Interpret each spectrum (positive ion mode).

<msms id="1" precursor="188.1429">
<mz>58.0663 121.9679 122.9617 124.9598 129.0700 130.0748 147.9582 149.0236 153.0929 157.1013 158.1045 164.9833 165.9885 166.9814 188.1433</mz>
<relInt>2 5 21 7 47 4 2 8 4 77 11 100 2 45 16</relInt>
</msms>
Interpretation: Precursor loses CH5N to 157.1013, C3H9N to 129.0700. Low-mass fragments fit 157.1013 C12H13+, 129.0700 C10H9+. No confident formula. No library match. CE 35.

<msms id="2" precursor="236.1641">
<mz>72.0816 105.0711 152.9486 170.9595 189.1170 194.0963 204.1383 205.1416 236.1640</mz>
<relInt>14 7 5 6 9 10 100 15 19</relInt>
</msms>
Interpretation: C14H22NO2+; most likely C14H21NO2 as [M+H]+. No structure assigned. CE 35.
Annotated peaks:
  236.1640 = C14H22NO2+ precursor
  204.1383 = C13H18NO+
  72.0816 = C4H10N+

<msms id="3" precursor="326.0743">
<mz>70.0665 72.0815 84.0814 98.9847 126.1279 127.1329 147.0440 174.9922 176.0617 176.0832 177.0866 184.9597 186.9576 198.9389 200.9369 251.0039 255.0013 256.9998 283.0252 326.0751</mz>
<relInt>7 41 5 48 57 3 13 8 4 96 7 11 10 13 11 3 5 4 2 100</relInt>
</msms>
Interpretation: Tentative composition C15H21BrNO2+. CE 35.
Ranked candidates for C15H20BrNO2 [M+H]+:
  CCCC(C(=O)c1ccc(Br)c(O)c1)N1CCCC1 (in silico) (0.08)
  CCCC(C(=O)c1ccc(Br)cc1O)N1CCCC1 (in silico) (0.04)
  none of these (0.88)
Annotated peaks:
  326.0751 = C15H21BrNO2+ precursor
  255.0013 = C11H12BrO2+
  198.9389 = C7H4BrO2+
  184.9597 = C7H6BrO+
  176.0832 = C11H12O2+•
  147.0440 = C9H7O2+
  126.1279 = C8H16N+
  84.0814 = C5H10N+
  72.0815 = C4H10N+

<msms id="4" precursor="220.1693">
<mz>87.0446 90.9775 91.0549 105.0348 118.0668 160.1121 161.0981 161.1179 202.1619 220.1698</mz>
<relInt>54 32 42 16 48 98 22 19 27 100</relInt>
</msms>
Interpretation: C14H22NO+; most likely C14H21NO as [M+H]+. No structure assigned. CE 35.

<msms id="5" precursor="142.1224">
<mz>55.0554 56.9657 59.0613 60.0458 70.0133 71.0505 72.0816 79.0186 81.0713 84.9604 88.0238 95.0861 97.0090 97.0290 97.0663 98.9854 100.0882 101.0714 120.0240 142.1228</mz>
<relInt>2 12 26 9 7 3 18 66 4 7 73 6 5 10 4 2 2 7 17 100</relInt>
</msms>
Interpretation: C8H16NO+; most likely C8H15NO as [M+H]+. No structure assigned. Much of the strong signal is not assigned to this ion. CE 35.

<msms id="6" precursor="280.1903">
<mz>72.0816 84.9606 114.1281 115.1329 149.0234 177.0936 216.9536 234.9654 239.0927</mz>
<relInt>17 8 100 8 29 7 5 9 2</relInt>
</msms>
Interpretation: C16H26NO3+; most likely C16H25NO3 as [M+H]+. No structure assigned. CE 35.
Annotated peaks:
  149.0234 = C8H5O3+
  114.1281 = C7H16N+
  72.0816 = C4H10N+

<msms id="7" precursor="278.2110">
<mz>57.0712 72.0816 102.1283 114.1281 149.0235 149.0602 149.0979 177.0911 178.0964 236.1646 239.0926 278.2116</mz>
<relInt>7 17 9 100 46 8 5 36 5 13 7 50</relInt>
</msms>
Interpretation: C17H28NO2+; most likely C17H27NO2 as [M+H]+. No structure assigned. CE 35.
Annotated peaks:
  278.2116 = C17H28NO2+ precursor
  236.1646 = C14H22NO2+
  177.0911 = C11H13O2+
  149.0602 = C9H9O2+
  114.1281 = C7H16N+
  102.1283 = C6H16N+
  72.0816 = C4H10N+

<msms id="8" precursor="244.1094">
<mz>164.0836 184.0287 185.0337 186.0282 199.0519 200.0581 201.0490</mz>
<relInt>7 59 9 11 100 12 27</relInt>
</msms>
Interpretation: Precursor loses C2H7N to 199.0519. Candidate ion formulas, none certain: C11H19NO3P+ (58% of fragment height). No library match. CE 35.

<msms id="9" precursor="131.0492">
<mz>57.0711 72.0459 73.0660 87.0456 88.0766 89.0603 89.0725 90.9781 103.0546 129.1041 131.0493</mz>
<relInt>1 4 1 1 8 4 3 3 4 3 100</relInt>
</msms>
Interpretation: Precursor loses CO to 103.0546. Low-mass fragments fit 103.0546 C8H7+. No confident formula. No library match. CE 35.

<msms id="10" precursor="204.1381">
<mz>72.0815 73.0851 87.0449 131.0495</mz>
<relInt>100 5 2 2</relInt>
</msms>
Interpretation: C13H18NO+; most likely C13H17NO as [M+H]+. No structure assigned. CE 35.
Ranked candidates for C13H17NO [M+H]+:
  N-cyclopropyl-N-methyl-3-phenylpropanamide, CN(C(=O)CCc1ccccc1)C1CC1 (0.09)
  3-phenyl-1-(pyrrolidin-1-yl)propan-1-one, O=C(CCc1ccccc1)N1CCCC1 (0.07)
  1-(1-benzofuran-2-yl)-N-ethylpropan-2-amine, CCNC(C)Cc1cc2ccccc2o1 (0.05)
  none of these (0.79)
Annotated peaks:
  72.0815 = C4H10N+

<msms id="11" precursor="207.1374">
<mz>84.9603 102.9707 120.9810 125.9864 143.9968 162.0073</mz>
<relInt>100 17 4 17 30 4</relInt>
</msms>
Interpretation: Tentative composition C13H19O2+. This ion alone may not settle the call. Much of the strong signal is not assigned to this ion. CE 35.

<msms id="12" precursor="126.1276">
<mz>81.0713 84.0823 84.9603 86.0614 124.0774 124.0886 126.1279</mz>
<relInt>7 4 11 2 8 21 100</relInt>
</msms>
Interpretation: Tentative composition C8H16N+. This spectrum alone may not be enough to confirm it. CE 35.

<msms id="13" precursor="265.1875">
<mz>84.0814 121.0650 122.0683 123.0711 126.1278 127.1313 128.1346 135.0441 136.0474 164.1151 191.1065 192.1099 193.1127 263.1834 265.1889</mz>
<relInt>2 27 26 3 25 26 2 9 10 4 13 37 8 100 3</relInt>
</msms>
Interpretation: Low-mass fragments fit 126.1278 C8H16N+. No confident formula. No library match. CE 35.

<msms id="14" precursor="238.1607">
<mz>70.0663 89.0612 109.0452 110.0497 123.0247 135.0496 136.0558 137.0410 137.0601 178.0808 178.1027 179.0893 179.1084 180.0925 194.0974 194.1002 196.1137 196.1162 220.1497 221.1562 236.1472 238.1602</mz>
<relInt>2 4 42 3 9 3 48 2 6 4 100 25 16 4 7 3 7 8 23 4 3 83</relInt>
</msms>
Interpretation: Tentative composition C14H21FNO+. CE 35.
Ranked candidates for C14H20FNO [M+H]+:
  1-(4-fluorophenyl)-2-(propan-2-ylamino)pentan-1-one, CCCC(NC(C)C)C(=O)c1ccc(F)cc1 (0.27)
  none of these (0.73)
Annotated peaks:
  238.1602 = C14H21FNO+ precursor
  220.1497 = C14H19FN+
  196.1137 = C11H15FNO+
  194.0974 = C11H13FNO+
  178.1027 = C11H13FN+
  136.0558 = C8H7FN+
  123.0247 = C7H4FO+
  109.0452 = C7H6F+

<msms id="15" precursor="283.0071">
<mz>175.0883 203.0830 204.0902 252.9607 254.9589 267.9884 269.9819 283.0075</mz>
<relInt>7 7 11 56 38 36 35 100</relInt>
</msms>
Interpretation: Reads as inorganic or metal-containing ion. CE 35.

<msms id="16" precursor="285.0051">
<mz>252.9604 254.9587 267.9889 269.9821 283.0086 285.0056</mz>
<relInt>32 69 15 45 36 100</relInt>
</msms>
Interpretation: Reads as inorganic or metal-containing ion. CE 35.
